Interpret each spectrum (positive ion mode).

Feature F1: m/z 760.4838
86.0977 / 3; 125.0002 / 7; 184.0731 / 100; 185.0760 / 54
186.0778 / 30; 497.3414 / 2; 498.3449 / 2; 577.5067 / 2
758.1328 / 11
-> Tentative composition C41H72NNaO8P+. Class: Glycerophospholipids. Confidence 0.87. It comes off at 6.3 min.

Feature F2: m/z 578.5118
360.3221 / 7; 391.3557 / 3; 449.3615 / 6 = C28H49O4+ (loss of C8H19N); 459.3757 / 3
518.3047 / 11; 518.3380 / 4; 525.4649 / 9 = C36H61O2+ (loss of 2 H2O + NH3); 543.4708 / 24
561.4855 / 100 = C36H65O4+ (loss of NH3); 578.5117 / 37 = C36H68NO4+ (precursor)
-> C36H68NO4+; most likely C36H64O4 as [M+NH4]+. No structure assigned. Class: Fatty Acyls. Confidence 0.84. It comes off at 4.6 min.
Candidates for C36H64O4 [M+NH4]+, with the chance of each: CCCCCCC1C=CC(CCCCCCCC(=O)O)C(C=CCCCCCCCC(=O)O)C1CCCCCC: 30%; CCCCCC=CCC1C(CCCCCC)C=CC(CCCCCCCC(=O)O)C1CCCCCCCC(=O)O: 13%; CCCCCC1C=CC(CCCCCCCCC(=O)O)C(C=CCCCCCCCCC(=O)O)C1CCCCC: 9%; something else: 48%

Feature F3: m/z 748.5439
184.0736 / 27 = C5H15NO4P+; 576.5043 / 1; 690.5652 / 10; 723.5332 / 1
746.1644 / 1; 748.5450 / 100 = C40H79NO9P+ (precursor)
-> Tentative composition C40H79NO9P+. Confidence 0.53. It comes off at 5.5 min.

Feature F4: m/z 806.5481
184.0730 / 15 = C5H15NO4P+; 537.3399 / 4; 541.4717 / 2; 621.4410 / 6
650.4327 / 4; 660.4672 / 1; 661.4678 / 18; 724.5419 / 5
748.5464 / 14 = C40H79NO9P+ (loss of C2H2O2); 806.5543 / 100 = C42H81NO11P+ (precursor)
-> Tentative composition C42H81NO11P+. Confidence 0.51. It comes off at 5.4 min.

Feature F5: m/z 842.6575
184.0736 / 12 = C5H15NO4P+; 784.5839 / 100 = C44H83NO8P+ (loss of C4H10)
-> C48H93NO8P+; most likely C48H92NO8P as [M+H]+. No structure assigned. Class: Glycerophospholipids. Confidence 0.88. It comes off at 6.5 min.

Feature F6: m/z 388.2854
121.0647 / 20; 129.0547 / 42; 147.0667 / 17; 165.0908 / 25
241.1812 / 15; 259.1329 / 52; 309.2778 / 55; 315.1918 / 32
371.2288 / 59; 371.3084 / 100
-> No confident formula. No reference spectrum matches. It comes off at 3.4 min.

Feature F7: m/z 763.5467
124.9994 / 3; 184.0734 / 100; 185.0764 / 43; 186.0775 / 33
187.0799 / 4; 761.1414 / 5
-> Tentative composition C44H77NO7P+. What was isolated is the M+1 isotope of that ion. Confidence 0.56. It comes off at 6.8 min.

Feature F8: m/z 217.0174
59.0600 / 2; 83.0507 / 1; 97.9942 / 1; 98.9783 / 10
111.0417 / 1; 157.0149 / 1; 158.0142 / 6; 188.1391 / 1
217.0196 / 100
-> Likely iron adduct ion: FeC10H11NO+. Confidence 0.55. It comes off at 5.1 min.

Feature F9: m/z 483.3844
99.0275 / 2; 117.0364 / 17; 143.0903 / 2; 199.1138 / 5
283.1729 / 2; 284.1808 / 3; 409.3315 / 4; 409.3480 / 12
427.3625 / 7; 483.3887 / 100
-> Ranked ion formulas (unconfirmed): C29H55O3S+ (52% of fragment height). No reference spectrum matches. It comes off at 5.8 min.

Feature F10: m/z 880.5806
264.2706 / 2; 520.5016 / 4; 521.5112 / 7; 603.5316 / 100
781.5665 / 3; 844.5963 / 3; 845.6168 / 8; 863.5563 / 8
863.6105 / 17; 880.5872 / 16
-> Tentative composition C45H87NO13P+. It comes off at 5.9 min.

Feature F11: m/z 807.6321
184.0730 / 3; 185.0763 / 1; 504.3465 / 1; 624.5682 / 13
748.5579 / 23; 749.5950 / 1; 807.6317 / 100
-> Composition C45H89N2NaO6P+; not identified further. It comes off at 7.5 min.

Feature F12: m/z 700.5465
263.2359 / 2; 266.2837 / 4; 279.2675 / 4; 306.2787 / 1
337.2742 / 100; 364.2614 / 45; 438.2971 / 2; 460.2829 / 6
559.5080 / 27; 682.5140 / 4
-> Ranked ion formulas (unconfirmed): C43H74NO6+ (97% of fragment height). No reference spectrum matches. It comes off at 6.8 min.

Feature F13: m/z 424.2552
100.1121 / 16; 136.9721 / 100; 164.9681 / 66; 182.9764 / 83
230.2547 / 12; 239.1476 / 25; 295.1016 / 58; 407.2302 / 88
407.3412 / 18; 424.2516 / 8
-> Precursor loses NH3 to 407.2302. Fragments with one fitting formula: 100.1121 C6H14N+. No confident formula. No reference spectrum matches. It comes off at 4.1 min.

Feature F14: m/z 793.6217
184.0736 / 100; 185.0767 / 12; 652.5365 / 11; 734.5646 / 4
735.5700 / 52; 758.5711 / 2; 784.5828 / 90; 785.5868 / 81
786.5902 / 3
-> Tentatively the lipid SM 41:5;O2 (C46H85N2O6P, [M+H]+). It comes off at 6.6 min.

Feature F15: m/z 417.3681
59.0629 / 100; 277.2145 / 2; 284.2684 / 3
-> Tentative composition C23H49N2O4+. This ion alone may not settle the call. It comes off at 3.7 min.

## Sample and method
Organism: Homo sapiens
This injection: method: positive mode QTOF; clinical group: bipolar disorder (type I); material: fasted plasma
Dataset: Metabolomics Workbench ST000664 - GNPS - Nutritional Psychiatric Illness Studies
